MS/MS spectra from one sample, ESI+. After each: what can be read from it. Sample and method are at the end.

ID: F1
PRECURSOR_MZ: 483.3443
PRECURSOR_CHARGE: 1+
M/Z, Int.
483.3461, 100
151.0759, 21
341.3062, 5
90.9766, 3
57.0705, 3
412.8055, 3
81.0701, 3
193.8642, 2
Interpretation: Low-mass fragments fit 81.0701 C6H9+, 57.0705 C4H9+. Ranked ion formulas (unconfirmed): C24H52O7P+ (67% of fragment height); C31H47O4+ (67% of fragment height). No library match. Retention time: 6.8 min.

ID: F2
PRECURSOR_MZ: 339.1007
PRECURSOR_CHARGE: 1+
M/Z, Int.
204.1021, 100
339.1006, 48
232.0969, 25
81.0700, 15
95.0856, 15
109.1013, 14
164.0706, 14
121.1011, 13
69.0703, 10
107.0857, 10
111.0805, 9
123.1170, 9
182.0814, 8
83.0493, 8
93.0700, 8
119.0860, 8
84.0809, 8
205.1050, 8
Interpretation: Low-mass fragments fit 123.1170 C9H15+, 121.1011 C9H13+, 119.0860 C9H11+, 109.1013 C8H13+, 107.0857 C8H11+, 95.0856 C7H11+, 93.0700 C7H9+, 84.0809 C5H10N+, 83.0493 C5H7O+, 81.0700 C6H9+, 69.0703 C5H9+. Ranked ion formulas (unconfirmed): C15H19N2O5S+ (96% of fragment height). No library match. Retention time: 3.6 min.

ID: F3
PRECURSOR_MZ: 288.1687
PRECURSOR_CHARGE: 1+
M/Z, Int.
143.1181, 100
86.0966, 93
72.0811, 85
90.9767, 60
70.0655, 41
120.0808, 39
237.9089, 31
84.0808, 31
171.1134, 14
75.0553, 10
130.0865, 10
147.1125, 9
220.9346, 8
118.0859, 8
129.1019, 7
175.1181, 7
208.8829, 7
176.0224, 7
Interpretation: Low-mass fragments fit 147.1125 C6H15N2O2+, 130.0865 C6H12NO2+, 120.0808 C8H10N+, 118.0859 C5H12NO2+, 86.0966 C5H12N+, 84.0808 C5H10N+, 75.0553 C2H7N2O+, 72.0811 C4H10N+, 70.0655 C4H8N+. No formula scored well. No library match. Retention time: 1.7 min.

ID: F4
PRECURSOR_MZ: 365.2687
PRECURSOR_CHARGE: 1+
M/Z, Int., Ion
123.0442, 100, C7H7O2+
333.2435, 46, C21H33O3+ (CH4O lost)
90.9767, 7, 
80.9479, 5, 
149.0605, 4, 
221.8081, 3, 
Interpretation: Likely formula C22H36O4 ([M+H]+, ion C22H37O4+). A better scan would help confirm this. (p = 0.89). Retention time: 7.2 min.

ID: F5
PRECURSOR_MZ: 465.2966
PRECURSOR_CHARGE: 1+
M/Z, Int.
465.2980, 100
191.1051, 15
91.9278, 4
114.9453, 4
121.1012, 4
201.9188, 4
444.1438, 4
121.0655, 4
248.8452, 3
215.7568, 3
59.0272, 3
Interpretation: Low-mass fragments fit 121.1012 C9H13+, 121.0655 C8H9O+. No formula scored well. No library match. Retention time: 6.2 min.

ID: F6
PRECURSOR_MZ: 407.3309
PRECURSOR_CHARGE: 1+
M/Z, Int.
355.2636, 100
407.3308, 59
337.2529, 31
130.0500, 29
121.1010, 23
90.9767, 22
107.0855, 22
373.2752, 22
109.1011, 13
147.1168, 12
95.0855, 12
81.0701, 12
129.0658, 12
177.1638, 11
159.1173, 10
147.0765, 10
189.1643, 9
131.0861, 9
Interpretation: Best ion formula, uncertain: C29H43O+. Another ion of the same compound would help confirm this. Retention time: 6.1 min.

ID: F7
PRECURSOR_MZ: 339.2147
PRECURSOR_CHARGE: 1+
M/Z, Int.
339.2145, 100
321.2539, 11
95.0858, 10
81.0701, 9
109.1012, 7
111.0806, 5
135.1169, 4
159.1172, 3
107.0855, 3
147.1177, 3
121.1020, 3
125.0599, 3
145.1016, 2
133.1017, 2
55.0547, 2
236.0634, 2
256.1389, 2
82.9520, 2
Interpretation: Low-mass fragments fit 159.1172 C12H15+, 147.1177 C11H15+, 145.1016 C11H13+, 135.1169 C10H15+, 133.1017 C10H13+, 125.0599 C7H9O2+, 121.1020 C9H13+, 109.1012 C8H13+, 107.0855 C8H11+, 95.0858 C7H11+, 81.0701 C6H9+, 55.0547 C4H7+. No formula scored well. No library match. Retention time: 5.2 min.

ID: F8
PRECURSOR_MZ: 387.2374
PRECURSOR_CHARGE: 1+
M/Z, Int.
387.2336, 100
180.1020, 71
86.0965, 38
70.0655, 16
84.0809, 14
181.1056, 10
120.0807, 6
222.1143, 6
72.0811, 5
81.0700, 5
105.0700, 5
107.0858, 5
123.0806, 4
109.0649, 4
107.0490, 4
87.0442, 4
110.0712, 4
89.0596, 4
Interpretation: Low-mass fragments fit 120.0807 C8H10N+, 110.0712 C5H8N3+, 107.0858 C8H11+, 105.0700 C8H9+, 89.0596 C4H9O2+, 87.0442 C4H7O2+, 86.0965 C5H12N+, 84.0809 C5H10N+, 81.0700 C6H9+, 72.0811 C4H10N+, 70.0655 C4H8N+. No formula scored well. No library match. Retention time: 3.2 min.

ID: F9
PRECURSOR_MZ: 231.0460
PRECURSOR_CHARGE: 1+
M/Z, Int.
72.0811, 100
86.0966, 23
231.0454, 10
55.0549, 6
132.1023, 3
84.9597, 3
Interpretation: Ranked ion formulas (unconfirmed): C10H13Cl2N2+ (62% of fragment height); C8H12ClN4S+ (62% of fragment height). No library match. Retention time: 1.5 min.

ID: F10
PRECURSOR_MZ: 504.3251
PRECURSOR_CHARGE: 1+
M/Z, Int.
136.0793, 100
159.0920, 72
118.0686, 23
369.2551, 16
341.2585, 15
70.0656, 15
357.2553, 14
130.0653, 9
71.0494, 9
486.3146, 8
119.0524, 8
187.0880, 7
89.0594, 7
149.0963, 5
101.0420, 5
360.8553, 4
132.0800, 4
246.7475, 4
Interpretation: Low-mass fragments fit 159.0920 C10H11N2+, 130.0653 C9H8N+, 89.0594 C4H9O2+, 71.0494 C4H7O+, 70.0656 C4H8N+. No formula scored well. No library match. Retention time: 6.7 min.

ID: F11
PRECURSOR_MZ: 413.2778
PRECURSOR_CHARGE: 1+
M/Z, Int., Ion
413.2771, 100, C23H38N2NaO3+ (precursor)
86.0966, 12, C5H12N+
105.0701, 4, C8H9+
81.0702, 4, C6H9+
410.8630, 3, 
93.0699, 3, C7H9+
118.9928, 3, 
300.2955, 2, 
203.2129, 2, C11H27N2O+
52.9998, 2, CH2NaO+
Interpretation: Likely formula C23H38N2O3 ([M+Na]+, ion C23H38N2NaO3+). Likely class: Carboxylic acids and derivatives. Another ion of the same compound would help confirm this. (p = 0.90). Retention time: 6.1 min.

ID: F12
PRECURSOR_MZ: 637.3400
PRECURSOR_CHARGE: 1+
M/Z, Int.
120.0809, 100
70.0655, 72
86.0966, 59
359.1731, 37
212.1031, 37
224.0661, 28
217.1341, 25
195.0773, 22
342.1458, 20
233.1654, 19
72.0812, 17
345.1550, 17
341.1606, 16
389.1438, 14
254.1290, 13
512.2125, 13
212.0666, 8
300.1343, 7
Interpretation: Low-mass fragments fit 120.0809 C8H10N+, 86.0966 C5H12N+, 72.0812 C4H10N+, 70.0655 C4H8N+. No formula scored well. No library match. Retention time: 3.8 min.

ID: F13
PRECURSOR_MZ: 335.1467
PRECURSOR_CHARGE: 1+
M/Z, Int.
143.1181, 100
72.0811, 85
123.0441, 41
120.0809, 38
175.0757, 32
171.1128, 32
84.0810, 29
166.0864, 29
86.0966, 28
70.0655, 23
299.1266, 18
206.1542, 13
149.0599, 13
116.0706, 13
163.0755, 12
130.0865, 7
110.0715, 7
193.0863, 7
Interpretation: Neutral losses: 2 H2O to 299.1266. Low-mass fragments fit 130.0865 C6H12NO2+, 120.0809 C8H10N+, 116.0706 C5H10NO2+, 86.0966 C5H12N+, 84.0810 C5H10N+, 72.0811 C4H10N+, 70.0655 C4H8N+. No formula scored well. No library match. Retention time: 2.5 min.

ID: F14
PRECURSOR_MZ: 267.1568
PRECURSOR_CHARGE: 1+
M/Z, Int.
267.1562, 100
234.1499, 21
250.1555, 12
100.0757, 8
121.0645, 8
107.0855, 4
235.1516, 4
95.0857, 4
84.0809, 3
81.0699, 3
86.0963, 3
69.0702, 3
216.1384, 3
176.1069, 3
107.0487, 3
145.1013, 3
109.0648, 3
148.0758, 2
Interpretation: Low-mass fragments fit 95.0857 C7H11+, 86.0963 C5H12N+, 84.0809 C5H10N+, 81.0699 C6H9+, 69.0702 C5H9+. No formula scored well. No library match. Retention time: 3.0 min.

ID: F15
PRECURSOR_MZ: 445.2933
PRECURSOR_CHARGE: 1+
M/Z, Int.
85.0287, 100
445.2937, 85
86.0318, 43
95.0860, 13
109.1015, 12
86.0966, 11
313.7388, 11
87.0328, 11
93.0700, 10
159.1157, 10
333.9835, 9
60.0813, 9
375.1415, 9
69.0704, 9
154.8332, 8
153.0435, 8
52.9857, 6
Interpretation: Low-mass fragments fit 109.1015 C8H13+, 95.0860 C7H11+, 93.0700 C7H9+, 86.0966 C5H12N+, 85.0287 C4H5O2+, 69.0704 C5H9+, 60.0813 C3H10N+. No formula scored well. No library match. Retention time: 5.2 min.

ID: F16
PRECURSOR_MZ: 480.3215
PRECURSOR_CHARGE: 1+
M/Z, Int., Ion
480.3220, 100, C29H42N3O3+ (precursor)
317.2460, 91, 
95.0857, 85, C7H11+
245.1897, 69, C17H25O+
439.3596, 58, 
149.1327, 54, C11H17+
135.1168, 47, C10H15+
421.3454, 45, 
161.1328, 45, C12H17+
109.1013, 44, C8H13+
273.2211, 42, C19H29O+
121.1014, 42, C9H13+
107.0857, 41, C8H11+
139.1118, 35, C9H15O+
219.1754, 35, C15H23O+
201.1636, 34, C15H21+
111.0804, 33, C7H11O+
81.0701, 33, C6H9+
Interpretation: Best ion formula, uncertain: C29H42N3O3+. (p = 0.51). Retention time: 7.2 min.

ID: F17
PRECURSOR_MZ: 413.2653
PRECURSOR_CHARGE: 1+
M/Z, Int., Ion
413.2663, 100, C24H38NaO4+ (precursor)
271.2275, 18, C16H31O3+
81.0701, 10, C6H9+
109.1013, 5, C8H13+
107.0857, 4, C8H11+
97.1011, 4, C7H13+
69.0702, 4, C5H9+
131.0858, 4, C10H11+
145.1009, 4, C11H13+
395.2936, 4, 
118.0868, 3, 
95.0858, 3, C7H11+
147.1169, 3, C11H15+
123.1174, 3, C9H15+
133.1004, 3, C10H13+
143.0855, 3, C11H11+
98.0728, 2, 
137.0449, 2, 
Interpretation: Best ion formula, uncertain: C24H38NaO4+. A better scan would help confirm this. (p = 0.84). Retention time: 5.1 min.
Ranked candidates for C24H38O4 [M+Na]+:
  Apocholic acid, CC(CCC(=O)O)C1CCC2=C3CCC4CC(O)CCC4(C)C3CC(O)C21C, p=0.07
  CC(CCC(=O)O)C1CCC2C3CC(=O)C4CC(O)CCC4(C)C3CCC12C, p=0.06
  3beta,19-Dihydroxychol-5-en-24-oic Acid, CC(CCC(=O)O)C1CCC2C3CC=C4CC(O)CCC4(CO)C3CCC12C, p=0.04
  other, p=0.83

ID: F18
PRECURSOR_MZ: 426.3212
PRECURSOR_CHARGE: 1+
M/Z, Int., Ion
355.2637, 100, C24H35O2+ (H9NO3 lost)
373.2735, 37, C24H37O3+ (2 H2O + NH3 lost)
356.2661, 19, 
159.1163, 13, C12H15+
133.1016, 7, C10H13+
213.1656, 7, 
219.1760, 7, 
95.0858, 6, C7H11+
135.0806, 6, C9H11O+
135.1167, 6, C10H15+
145.1021, 6, C11H13+
131.0861, 6, C10H11+
119.0858, 6, C9H11+
81.0700, 6, C6H9+
121.1016, 5, C9H13+
107.0856, 5, C8H11+
105.0704, 4, C8H9+
299.7463, 4, 
Interpretation: Tentatively Muricholic acid, CC(CCC(=O)O)C1CCC2C3C(O)C(O)C4CC(O)CCC4(C)C3CCC12C (C24H40O5, [M+NH4]+). Likely class: Steroids and steroid derivatives. (p = 0.69). Retention time: 5.4 min.
Ranked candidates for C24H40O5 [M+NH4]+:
  Muricholic acid, CC(CCC(=O)O)C1CCC2C3C(O)C(O)C4CC(O)CCC4(C)C3CCC12C, p=0.69
  CC(CCC(=O)O)C1CCC2C3C(O)CC4CC(O)CCC4(C)C3C(O)CC12C, p=0.05
  other, p=0.26

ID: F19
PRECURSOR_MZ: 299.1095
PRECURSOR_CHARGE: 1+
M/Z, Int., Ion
299.1092, 100, C10H23N2O4S2+ (precursor)
236.1281, 54, 
136.0620, 42, 
86.0967, 39, C5H12N+
84.0808, 37, C5H10N+
70.0655, 32, C4H8N+
116.0706, 28, C5H10NO2+
137.0600, 28, C8H9O2+
126.0223, 22, C2H8NO3S+
264.0868, 17, 
110.0714, 17, 
72.0812, 9, C4H10N+
222.0767, 9, 
237.1313, 9, 
194.0813, 9, 
114.0662, 7, 
178.0860, 7, 
179.0700, 7, 
Interpretation: Best ion formula, uncertain: C10H23N2O4S2+. Another ion of the same compound would help confirm this. (p = 0.74). Retention time: 0.9 min.

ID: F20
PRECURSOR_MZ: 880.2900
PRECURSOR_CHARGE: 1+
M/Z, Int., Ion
177.0548, 100, C10H9O3+
169.0497, 15, C8H9O4+
109.0285, 14, C6H5O2+
145.0286, 11, C9H5O2+
127.0392, 10, C6H7O3+
345.0970, 8, C18H17O7+
303.0858, 5, C16H15O6+
178.0579, 4, 
81.0336, 4, 
431.2751, 3, 
Interpretation: Tentatively COc1cc(C=CC(=O)OCC2OC(COC(C)=O)(OC3OC(COC(C)=O)C(O)C(OC(C)=O)C3OC(C)=O)C(OC(=O)C=Cc3ccc(O)c(OC)c3)C2O)ccc1O or a related isomer (C40H46O21, [M+NH4]+). Likely class: Carboxylic acids and derivatives. (p = 0.53). Retention time: 4.8 min.
Ranked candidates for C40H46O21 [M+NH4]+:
  COc1cc(C=CC(=O)OCC2OC(COC(C)=O)(OC3OC(COC(C)=O)C(OC(C)=O)C(O)C3OC(C)=O)C(OC(=O)C=Cc3ccc(O)c(OC)c3)C2O)ccc1O, p=0.30
  COc1cc(C=CC(=O)OCC2OC(COC(C)=O)(OC3OC(COC(C)=O)C(O)C(OC(C)=O)C3OC(C)=O)C(OC(=O)C=Cc3ccc(O)c(OC)c3)C2O)ccc1O, p=0.19
  COc1cc(C=CC(=O)OCC2OC(COC(C)=O)(OC3OC(COC(C)=O)C(OC(C)=O)C(OC(C)=O)C3O)C(OC(=O)C=Cc3ccc(O)c(OC)c3)C2O)ccc1O, p=0.09
  other, p=0.42

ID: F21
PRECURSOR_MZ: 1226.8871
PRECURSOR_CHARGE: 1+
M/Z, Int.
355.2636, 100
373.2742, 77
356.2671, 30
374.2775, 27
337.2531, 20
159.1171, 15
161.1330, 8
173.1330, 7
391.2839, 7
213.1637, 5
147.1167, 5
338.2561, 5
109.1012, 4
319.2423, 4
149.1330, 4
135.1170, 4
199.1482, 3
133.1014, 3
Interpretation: Low-mass fragments fit 173.1330 C13H17+, 161.1330 C12H17+, 159.1171 C12H15+, 147.1167 C11H15+. No formula scored well. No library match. Retention time: 4.6 min.

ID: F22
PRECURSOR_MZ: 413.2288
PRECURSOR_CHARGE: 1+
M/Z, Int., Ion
115.0755, 100, C6H11O2+
373.1677, 58, 
391.1794, 26, 
413.2258, 16, C18H38O8P+ (precursor)
335.1886, 11, 
105.0701, 10, C8H9+
86.0965, 7, 
95.0852, 7, C7H11+
161.1323, 7, C12H17+
219.1352, 6, 
287.7539, 6, 
99.0545, 6, 
81.0702, 6, C6H9+
Interpretation: Likely formula C18H37O8P ([M+H]+, ion C18H38O8P+). Likely class: Organic phosphoric acids and derivatives. Another ion of the same compound would help confirm this. (p = 0.82). Retention time: 6.2 min.

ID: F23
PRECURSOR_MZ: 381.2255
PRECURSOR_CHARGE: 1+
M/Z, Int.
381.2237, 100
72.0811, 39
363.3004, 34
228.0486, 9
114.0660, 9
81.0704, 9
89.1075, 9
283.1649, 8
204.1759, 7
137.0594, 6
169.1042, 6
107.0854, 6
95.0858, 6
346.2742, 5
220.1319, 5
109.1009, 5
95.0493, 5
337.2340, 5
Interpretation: Low-mass fragments fit 114.0660 C4H8N3O+, 109.1009 C8H13+, 107.0854 C8H11+, 95.0858 C7H11+, 95.0493 C6H7O+, 89.1075 C4H13N2+, 81.0704 C6H9+, 72.0811 C4H10N+. No formula scored well. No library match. Retention time: 4.2 min.

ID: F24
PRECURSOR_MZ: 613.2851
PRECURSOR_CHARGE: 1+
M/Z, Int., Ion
462.2679, 100, C22H40NO9+
337.2528, 47, 
126.0221, 40, C2H8NO3S+
480.2772, 26, 
319.2438, 23, 
208.0647, 18, C7H14NO4S+
498.2883, 17, 
209.1329, 14, 
463.2703, 13, 
227.1430, 11, C16H19O+
227.1793, 6, C17H23+
225.1638, 5, C17H21+
199.1484, 5, C15H19+
213.1642, 4, C16H21+
481.2788, 4, 
119.0858, 3, 
201.1620, 3, 
145.1024, 3, 
Interpretation: Tentatively 3-Sulfocholyltaurine, CC(CCC(=O)NCCS(=O)(=O)O)C1CCC2C3C(O)CC4CC(OS(=O)(=O)O)CCC4(C)C3CC(O)C12C or a related isomer (C26H45NO10S2, [M+NH4]+). (p = 0.52). Retention time: 5.4 min.
Ranked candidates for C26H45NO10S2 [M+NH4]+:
  3-Sulfocholyltaurine, CC(CCC(=O)NCCS(=O)(=O)O)C1CCC2C3C(O)CC4CC(OS(=O)(=O)O)CCC4(C)C3CC(O)C12C, p=0.28
  CC(CCC(=O)NCCS(=O)(=O)O)C1CCC2C3C(OS(=O)(=O)O)CC4CC(O)CCC4(C)C3CC(O)C12C, p=0.14
  CC(CCC(=O)NCCS(=O)(=O)O)C1CCC2C3C(O)CC4CC(O)CCC4(C)C3CC(OS(=O)(=O)O)C12C (in silico), p=0.03
  other, p=0.55

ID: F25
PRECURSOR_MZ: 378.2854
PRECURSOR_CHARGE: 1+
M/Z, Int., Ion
293.2104, 100, C18H29O3+ (CH11NO3 lost)
361.2365, 58, 
275.2004, 55, C18H27O2+
325.2370, 44, C19H33O4+ (2 H2O + NH3 lost)
81.0701, 42, C6H9+
133.1014, 37, C10H13+
109.1012, 25, C8H13+
95.0857, 21, C7H11+
307.2258, 20, C19H31O3+ (H9NO3 lost)
107.0854, 19, C8H11+
72.0811, 17, 
360.2215, 17, 
93.0699, 16, C7H9+
361.2843, 16, 
147.1167, 14, C11H15+
117.0700, 14, C9H9+
105.0698, 14, C8H9+
224.1132, 13, C8H18NO6+
Interpretation: Best ion formula, uncertain: C19H40NO6+. (p = 0.55). Retention time: 4.9 min.
